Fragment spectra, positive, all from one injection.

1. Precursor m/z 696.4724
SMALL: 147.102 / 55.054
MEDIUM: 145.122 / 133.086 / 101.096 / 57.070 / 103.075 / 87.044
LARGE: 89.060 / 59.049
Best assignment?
Fragments with one fitting formula: 101.096 C6H13O+, 89.060 C4H9O2+, 87.044 C4H7O2+, 59.049 C3H7O+, 57.070 C4H9+, 55.054 C4H7+. Possible markers: 89.060 (polyethylene glycol unit). Retention time: 1199 s.

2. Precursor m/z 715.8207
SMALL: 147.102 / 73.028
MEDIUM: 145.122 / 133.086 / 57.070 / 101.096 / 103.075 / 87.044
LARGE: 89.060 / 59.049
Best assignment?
Fragments with one fitting formula: 145.122 C8H17O2+, 133.086 C6H13O3+, 103.075 C5H11O2+, 101.096 C6H13O+, 89.060 C4H9O2+, 87.044 C4H7O2+, 73.028 C3H5O2+, 59.049 C3H7O+, 57.070 C4H9+. Possible markers: 133.086 (polyethylene glycol unit), 89.060 (polyethylene glycol unit). Retention time: 1206 s.

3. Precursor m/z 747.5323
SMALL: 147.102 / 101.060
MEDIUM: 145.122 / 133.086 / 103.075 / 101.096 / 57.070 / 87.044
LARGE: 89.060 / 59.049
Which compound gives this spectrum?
Fragments with one fitting formula: 103.075 C5H11O2+, 101.096 C6H13O+, 101.060 C5H9O2+, 89.060 C4H9O2+, 87.044 C4H7O2+, 59.049 C3H7O+, 57.070 C4H9+. Possible markers: 89.060 (polyethylene glycol unit). Retention time: 1203 s.

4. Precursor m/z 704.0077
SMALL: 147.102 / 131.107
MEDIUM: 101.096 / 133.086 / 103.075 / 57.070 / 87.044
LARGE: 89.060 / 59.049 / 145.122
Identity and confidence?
Fragments with one fitting formula: 103.075 C5H11O2+, 101.096 C6H13O+, 89.060 C4H9O2+, 87.044 C4H7O2+, 59.049 C3H7O+, 57.070 C4H9+. Possible markers: 89.060 (polyethylene glycol unit). Retention time: 1199 s.

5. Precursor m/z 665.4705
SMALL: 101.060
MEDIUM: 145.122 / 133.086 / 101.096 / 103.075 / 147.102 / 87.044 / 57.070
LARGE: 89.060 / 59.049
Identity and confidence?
Fragments with one fitting formula: 133.086 C6H13O3+, 103.075 C5H11O2+, 101.096 C6H13O+, 101.060 C5H9O2+, 89.060 C4H9O2+, 87.044 C4H7O2+, 59.049 C3H7O+, 57.070 C4H9+. Possible markers: 133.086 (polyethylene glycol unit), 89.060 (polyethylene glycol unit). Retention time: 1200 s.

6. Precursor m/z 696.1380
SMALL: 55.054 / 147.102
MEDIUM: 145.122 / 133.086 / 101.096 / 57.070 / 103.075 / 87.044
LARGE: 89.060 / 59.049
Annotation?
Fragments with one fitting formula: 103.075 C5H11O2+, 101.096 C6H13O+, 89.060 C4H9O2+, 87.044 C4H7O2+, 59.049 C3H7O+, 57.070 C4H9+, 55.054 C4H7+. Possible markers: 89.060 (polyethylene glycol unit). Tentative formulas, best first: C22H35NO22P+, score 0.26; C27H31NNaO19+, score 0.12. Retention time: 1201 s.

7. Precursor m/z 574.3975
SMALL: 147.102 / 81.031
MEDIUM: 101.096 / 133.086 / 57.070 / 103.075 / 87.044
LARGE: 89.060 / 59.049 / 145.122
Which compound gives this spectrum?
Fragments with one fitting formula: 103.075 C5H11O2+, 101.096 C6H13O+, 89.060 C4H9O2+, 87.044 C4H7O2+, 59.049 C3H7O+, 57.070 C4H9+. Possible markers: 89.060 (polyethylene glycol unit). Tentative formulas, best first: C30H56NO9+, score 0.10. Retention time: 1206 s.

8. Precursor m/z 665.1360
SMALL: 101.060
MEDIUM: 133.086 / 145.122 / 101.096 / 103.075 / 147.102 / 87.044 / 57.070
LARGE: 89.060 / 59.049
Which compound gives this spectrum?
Tentative formulas, best first: C29H29O18+, score 0.81. The first would be C29H28O18 as [M+H]+. Under C29H29O18+: peaks explained: 147.102 C7H15O3+, 145.122 C8H17O2+, 133.086 C6H13O3+, 103.075 C5H11O2+, 101.096 C6H13O+, 101.060 C5H9O2+, 89.060 C4H9O2+, 87.044 C4H7O2+, 59.049 C3H7O+, 57.070 C4H9+. Retention time: 1201 s.

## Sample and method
MS platform: Q Exactive HF
Study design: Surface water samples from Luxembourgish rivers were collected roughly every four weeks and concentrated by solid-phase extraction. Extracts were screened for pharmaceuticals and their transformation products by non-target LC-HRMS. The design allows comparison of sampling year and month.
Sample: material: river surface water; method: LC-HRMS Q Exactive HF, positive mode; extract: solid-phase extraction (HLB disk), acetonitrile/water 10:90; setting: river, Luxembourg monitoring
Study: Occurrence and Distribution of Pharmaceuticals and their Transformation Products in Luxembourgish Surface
